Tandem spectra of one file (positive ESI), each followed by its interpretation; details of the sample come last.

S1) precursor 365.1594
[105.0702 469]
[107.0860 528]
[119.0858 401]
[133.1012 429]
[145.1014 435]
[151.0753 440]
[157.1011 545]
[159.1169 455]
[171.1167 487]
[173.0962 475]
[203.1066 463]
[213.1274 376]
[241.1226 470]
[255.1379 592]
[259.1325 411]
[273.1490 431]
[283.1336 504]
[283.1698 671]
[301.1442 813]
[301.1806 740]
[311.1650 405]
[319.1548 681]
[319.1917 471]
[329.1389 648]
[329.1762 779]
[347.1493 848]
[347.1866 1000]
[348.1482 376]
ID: Likely formula C19H24O7 ([M+H]+, ion C19H25O7+). Retention 381 s.
Annotated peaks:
- 105.0702 C8H9+
- 107.0860 C8H11+
- 119.0858 C9H11+
- 151.0753 C9H11O2+
- 157.1011 C12H13+
- 159.1169 C12H15+
- 171.1167 C13H15+
- 173.0962 C12H13O+
- 203.1066 C13H15O2+
- 213.1274 C15H17O+
- 241.1226 C16H17O2+
- 255.1379 C17H19O2+
- 273.1490 C17H21O3+ loss of C2H4O4
- 283.1336 C18H19O3+ loss of CH6O4
- 301.1442 C18H21O4+ loss of CH2O2 + H2O
- 319.1548 C18H23O5+ loss of CH2O2
- 329.1389 C19H21O5+ loss of 2 H2O
- 347.1493 C19H23O6+ loss of H2O

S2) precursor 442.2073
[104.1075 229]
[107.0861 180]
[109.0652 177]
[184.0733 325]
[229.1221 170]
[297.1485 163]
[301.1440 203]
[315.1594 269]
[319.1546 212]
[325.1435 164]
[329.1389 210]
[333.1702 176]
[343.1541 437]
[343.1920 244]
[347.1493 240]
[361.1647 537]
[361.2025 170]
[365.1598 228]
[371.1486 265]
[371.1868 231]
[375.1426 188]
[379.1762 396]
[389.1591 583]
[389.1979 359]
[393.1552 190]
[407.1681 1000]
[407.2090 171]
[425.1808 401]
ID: Low-mass fragments fit 109.0652 C7H9O+, 107.0861 C8H11+, 104.1075 C5H14NO+. Often a marker: 104.1075 (choline); isomers are possible. Retention 374 s.

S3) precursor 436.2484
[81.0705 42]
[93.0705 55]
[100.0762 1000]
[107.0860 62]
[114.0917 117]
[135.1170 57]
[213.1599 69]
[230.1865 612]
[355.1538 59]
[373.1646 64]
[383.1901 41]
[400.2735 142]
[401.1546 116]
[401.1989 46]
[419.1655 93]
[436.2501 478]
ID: Precursor loses HCl to 400.2735. Low-mass fragments fit 135.1170 C10H15+, 114.0917 C6H12NO+, 107.0860 C8H11+, 100.0762 C5H10NO+, 93.0705 C7H9+. Retention 384 s.

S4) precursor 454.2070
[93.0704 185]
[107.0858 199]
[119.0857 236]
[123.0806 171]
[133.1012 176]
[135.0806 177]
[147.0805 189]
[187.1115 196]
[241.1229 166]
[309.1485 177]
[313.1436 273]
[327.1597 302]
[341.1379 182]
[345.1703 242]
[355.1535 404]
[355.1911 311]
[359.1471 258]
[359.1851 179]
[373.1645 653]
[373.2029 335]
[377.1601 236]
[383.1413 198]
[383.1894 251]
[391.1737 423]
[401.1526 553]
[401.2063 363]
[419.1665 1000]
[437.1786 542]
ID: The ion is C22H32NO9+. Retention 382 s.

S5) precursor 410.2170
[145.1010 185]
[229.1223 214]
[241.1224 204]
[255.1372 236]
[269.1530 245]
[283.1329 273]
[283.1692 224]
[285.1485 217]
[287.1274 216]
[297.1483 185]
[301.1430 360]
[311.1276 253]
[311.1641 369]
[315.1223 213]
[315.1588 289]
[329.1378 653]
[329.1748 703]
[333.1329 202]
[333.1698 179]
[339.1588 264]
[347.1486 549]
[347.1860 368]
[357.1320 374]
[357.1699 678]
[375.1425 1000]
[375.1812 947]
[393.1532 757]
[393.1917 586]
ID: Likely formula C21H28O7 ([M+NH4]+, ion C21H32NO7+). Retention 380 s.

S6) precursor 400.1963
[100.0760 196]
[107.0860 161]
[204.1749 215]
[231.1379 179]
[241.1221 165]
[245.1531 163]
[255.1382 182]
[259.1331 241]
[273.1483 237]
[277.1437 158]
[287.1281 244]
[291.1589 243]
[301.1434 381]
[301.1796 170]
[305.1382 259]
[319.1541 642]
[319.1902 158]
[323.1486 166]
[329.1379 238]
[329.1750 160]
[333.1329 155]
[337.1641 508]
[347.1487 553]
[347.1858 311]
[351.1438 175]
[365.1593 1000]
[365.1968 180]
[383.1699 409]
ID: The ion is C19H30NO8+. Retention 383 s.

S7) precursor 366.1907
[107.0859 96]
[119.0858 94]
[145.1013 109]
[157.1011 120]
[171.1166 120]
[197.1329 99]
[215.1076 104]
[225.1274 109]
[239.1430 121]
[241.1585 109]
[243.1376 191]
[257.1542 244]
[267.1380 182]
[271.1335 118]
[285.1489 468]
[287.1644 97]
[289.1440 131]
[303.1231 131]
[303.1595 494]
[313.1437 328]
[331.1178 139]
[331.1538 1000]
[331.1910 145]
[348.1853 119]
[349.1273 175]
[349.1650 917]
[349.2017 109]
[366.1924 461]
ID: Likely formula C19H24O6 ([M+NH4]+, ion C19H28NO6+). Retention 381 s.
Annotated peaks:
- 107.0859 C8H11+
- 119.0858 C9H11+
- 157.1011 C12H13+
- 171.1166 C13H15+
- 197.1329 C15H17+
- 215.1076 C14H15O2+
- 225.1274 C16H17O+
- 239.1430 C17H19O+
- 241.1585 C17H21O+
- 257.1542 C17H21O2+
- 267.1380 C18H19O2+ loss of CH9NO4
- 271.1335 C17H19O3+ loss of C2H9NO3
- 285.1489 C18H21O3+ loss of CH7NO3
- 287.1644 C18H23O3+ loss of CH5NO3
- 289.1440 C17H21O4+ loss of C2H7NO2
- 303.1231 C17H19O5+ loss of C2H9NO
- 303.1595 C18H23O4+ loss of CH5NO2
- 313.1437 C19H21O4+ loss of 2 H2O + NH3
- 349.1650 C19H25O6+ loss of NH3
- 366.1924 C19H28NO6+ precursor

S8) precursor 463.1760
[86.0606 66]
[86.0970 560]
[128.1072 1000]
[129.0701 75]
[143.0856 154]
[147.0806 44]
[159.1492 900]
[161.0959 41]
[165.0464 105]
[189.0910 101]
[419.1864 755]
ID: Ion formula probably C21H33Cl2N2O5+. Retention 377 s.
Annotated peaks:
- 86.0606 C4H8NO+
- 86.0970 C5H12N+
- 128.1072 C7H14NO+
- 129.0701 C10H9+
- 143.0856 C11H11+
- 147.0806 C10H11O+
- 159.1492 C8H19N2O+
- 161.0959 C11H13O+
- 165.0464 C10H10Cl+
- 189.0910 C12H13O2+
- 419.1864 C20H33Cl2N2O3+ loss of CO2

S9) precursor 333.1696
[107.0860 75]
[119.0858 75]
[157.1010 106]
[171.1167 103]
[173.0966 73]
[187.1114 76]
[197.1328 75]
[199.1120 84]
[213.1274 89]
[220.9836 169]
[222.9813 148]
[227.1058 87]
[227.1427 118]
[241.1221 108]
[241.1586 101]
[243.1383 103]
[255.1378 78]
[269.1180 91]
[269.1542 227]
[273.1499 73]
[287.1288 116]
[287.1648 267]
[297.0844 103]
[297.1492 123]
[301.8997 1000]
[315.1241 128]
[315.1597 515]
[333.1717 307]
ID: The ion is C19H25O5+. Retention 369 s.
Annotated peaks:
- 107.0860 C8H11+
- 119.0858 C9H11+
- 157.1010 C12H13+
- 171.1167 C13H15+
- 173.0966 C12H13O+
- 187.1114 C13H15O+
- 197.1328 C15H17+
- 199.1120 C14H15O+
- 213.1274 C15H17O+
- 241.1221 C16H17O2+ loss of C3H8O3
- 241.1586 C17H21O+ loss of C2H4O4
- 243.1383 C16H19O2+ loss of C3H6O3
- 255.1378 C17H19O2+ loss of C2H6O3
- 269.1180 C17H17O3+ loss of C2H8O2
- 269.1542 C18H21O2+ loss of CH2O2 + H2O
- 273.1499 C17H21O3+ loss of C2H4O2
- 287.1288 C17H19O4+ loss of C2H6O
- 287.1648 C18H23O3+ loss of CH2O2
- 297.1492 C19H21O3+ loss of 2 H2O
- 315.1597 C19H23O4+ loss of H2O
- 333.1717 C19H25O5+ precursor

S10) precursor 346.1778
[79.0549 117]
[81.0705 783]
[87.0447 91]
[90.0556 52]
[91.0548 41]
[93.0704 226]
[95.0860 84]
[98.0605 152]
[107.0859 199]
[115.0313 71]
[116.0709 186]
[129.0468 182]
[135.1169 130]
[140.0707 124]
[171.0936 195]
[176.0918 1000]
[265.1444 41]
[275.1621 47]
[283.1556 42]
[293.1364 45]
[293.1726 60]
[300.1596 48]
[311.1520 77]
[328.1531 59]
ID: Low-mass fragments fit 140.0707 C7H10NO2+, 135.1169 C10H15+, 116.0709 C5H10NO2+, 107.0859 C8H11+, 98.0605 C5H8NO+, 95.0860 C7H11+, 93.0704 C7H9+, 90.0556 C3H8NO2+, 87.0447 C4H7O2+, 81.0705 C6H9+, 79.0549 C6H7+. Retention 373 s.

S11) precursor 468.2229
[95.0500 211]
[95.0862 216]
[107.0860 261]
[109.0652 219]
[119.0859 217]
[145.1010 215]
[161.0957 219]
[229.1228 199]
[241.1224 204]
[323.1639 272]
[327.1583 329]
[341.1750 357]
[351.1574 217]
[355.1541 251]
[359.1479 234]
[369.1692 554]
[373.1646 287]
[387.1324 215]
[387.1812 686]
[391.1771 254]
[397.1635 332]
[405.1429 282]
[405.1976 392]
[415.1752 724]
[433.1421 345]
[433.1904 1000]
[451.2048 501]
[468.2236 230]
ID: Likely formula C23H30O9 ([M+NH4]+, ion C23H34NO9+). Retention 372 s.
Annotated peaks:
- 95.0500 C6H7O+
- 95.0862 C7H11+
- 107.0860 C8H11+
- 109.0652 C7H9O+
- 119.0859 C9H11+
- 161.0957 C11H13O+
- 229.1228 C15H17O2+
- 241.1224 C16H17O2+
- 341.1750 C21H25O4+
- 355.1541 C21H23O5+
- 373.1646 C21H25O6+ loss of C2H9NO3
- 387.1812 C22H27O6+ loss of CH7NO3
- 391.1771 C21H27O7+ loss of C2H7NO2
- 468.2236 C23H34NO9+ precursor

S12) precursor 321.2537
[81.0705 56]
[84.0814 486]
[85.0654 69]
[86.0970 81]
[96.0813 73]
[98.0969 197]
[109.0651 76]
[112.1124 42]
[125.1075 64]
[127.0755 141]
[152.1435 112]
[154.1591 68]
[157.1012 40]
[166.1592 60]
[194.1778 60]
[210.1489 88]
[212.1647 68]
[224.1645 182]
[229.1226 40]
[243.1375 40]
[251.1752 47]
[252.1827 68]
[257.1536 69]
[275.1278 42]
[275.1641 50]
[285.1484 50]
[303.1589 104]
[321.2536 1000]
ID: Ion formula probably C19H33N2O2+. This spectrum alone may not be enough to confirm it. Retention 372 s.
Annotated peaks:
- 81.0705 C6H9+
- 84.0814 C5H10N+
- 85.0654 C5H9O+
- 86.0970 C5H12N+
- 96.0813 C6H10N+
- 98.0969 C6H12N+
- 109.0651 C7H9O+
- 112.1124 C7H14N+
- 125.1075 C7H13N2+
- 127.0755 C7H11O2+
- 152.1435 C10H18N+
- 154.1591 C10H20N+
- 157.1012 C12H13+
- 166.1592 C11H20N+
- 210.1489 C12H20NO2+
- 212.1647 C12H22NO2+
- 224.1645 C13H22NO2+ loss of C6H11N
- 321.2536 C19H33N2O2+ precursor

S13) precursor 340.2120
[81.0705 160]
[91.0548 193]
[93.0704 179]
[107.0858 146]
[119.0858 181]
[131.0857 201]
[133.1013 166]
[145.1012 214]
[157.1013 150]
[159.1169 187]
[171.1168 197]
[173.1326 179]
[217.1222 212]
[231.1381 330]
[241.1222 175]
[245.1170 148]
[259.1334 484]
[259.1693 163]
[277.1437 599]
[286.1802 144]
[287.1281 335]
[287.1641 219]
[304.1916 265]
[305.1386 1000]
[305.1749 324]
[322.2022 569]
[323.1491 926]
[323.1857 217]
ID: Ion formula probably C18H30NO5+. Retention 375 s.
Annotated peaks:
- 81.0705 C6H9+
- 91.0548 C7H7+
- 93.0704 C7H9+
- 107.0858 C8H11+
- 119.0858 C9H11+
- 131.0857 C10H11+
- 157.1013 C12H13+
- 159.1169 C12H15+
- 171.1168 C13H15+
- 173.1326 C13H17+
- 231.1381 C15H19O2+
- 241.1222 C16H17O2+ loss of C2H13NO3
- 259.1334 C16H19O3+ loss of C2H11NO2
- 259.1693 C17H23O2+ loss of CH7NO3
- 277.1437 C16H21O4+ loss of C2H9NO
- 286.1802 C18H24NO2+ loss of 3 H2O
- 304.1916 C18H26NO3+ loss of 2 H2O
- 305.1749 C18H25O4+ loss of H2O + NH3
- 322.2022 C18H28NO4+ loss of H2O
- 323.1857 C18H27O5+ loss of NH3

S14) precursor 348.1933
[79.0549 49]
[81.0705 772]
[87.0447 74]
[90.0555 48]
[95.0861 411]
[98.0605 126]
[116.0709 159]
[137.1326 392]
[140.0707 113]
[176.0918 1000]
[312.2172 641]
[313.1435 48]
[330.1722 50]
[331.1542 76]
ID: Precursor loses HCl to 312.2172. Low-mass fragments fit 140.0707 C7H10NO2+, 137.1326 C10H17+, 116.0709 C5H10NO2+, 98.0605 C5H8NO+, 95.0861 C7H11+, 87.0447 C4H7O2+, 81.0705 C6H9+. Retention 383 s.

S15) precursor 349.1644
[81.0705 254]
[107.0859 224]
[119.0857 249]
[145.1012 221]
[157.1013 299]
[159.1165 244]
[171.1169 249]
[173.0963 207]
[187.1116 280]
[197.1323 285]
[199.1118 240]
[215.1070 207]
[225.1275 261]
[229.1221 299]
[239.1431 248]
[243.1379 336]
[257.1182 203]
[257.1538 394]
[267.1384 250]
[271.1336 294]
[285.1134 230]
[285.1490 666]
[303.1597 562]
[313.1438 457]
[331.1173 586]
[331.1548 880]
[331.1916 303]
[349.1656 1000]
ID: Likely formula C19H24O6 ([M+H]+, ion C19H25O6+). Retention 382 s.
Annotated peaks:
- 81.0705 C6H9+
- 107.0859 C8H11+
- 119.0857 C9H11+
- 157.1013 C12H13+
- 159.1165 C12H15+
- 171.1169 C13H15+
- 173.0963 C12H13O+
- 187.1116 C13H15O+
- 197.1323 C15H17+
- 199.1118 C14H15O+
- 215.1070 C14H15O2+
- 225.1275 C16H17O+
- 229.1221 C15H17O2+
- 239.1431 C17H19O+
- 243.1379 C16H19O2+
- 257.1182 C16H17O3+ loss of C3H8O3
- 257.1538 C17H21O2+ loss of C2H4O4
- 267.1384 C18H19O2+ loss of CH6O4
- 271.1336 C17H19O3+ loss of C2H6O3
- 285.1134 C17H17O4+ loss of C2H8O2
- 285.1490 C18H21O3+ loss of CH2O2 + H2O
- 303.1597 C18H23O4+ loss of CH2O2
- 313.1438 C19H21O4+ loss of 2 H2O
- 331.1548 C19H23O5+ loss of H2O
- 349.1656 C19H25O6+ precursor

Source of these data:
Source given for the study: environmental samples
Instrument: Q Exactive
Preparation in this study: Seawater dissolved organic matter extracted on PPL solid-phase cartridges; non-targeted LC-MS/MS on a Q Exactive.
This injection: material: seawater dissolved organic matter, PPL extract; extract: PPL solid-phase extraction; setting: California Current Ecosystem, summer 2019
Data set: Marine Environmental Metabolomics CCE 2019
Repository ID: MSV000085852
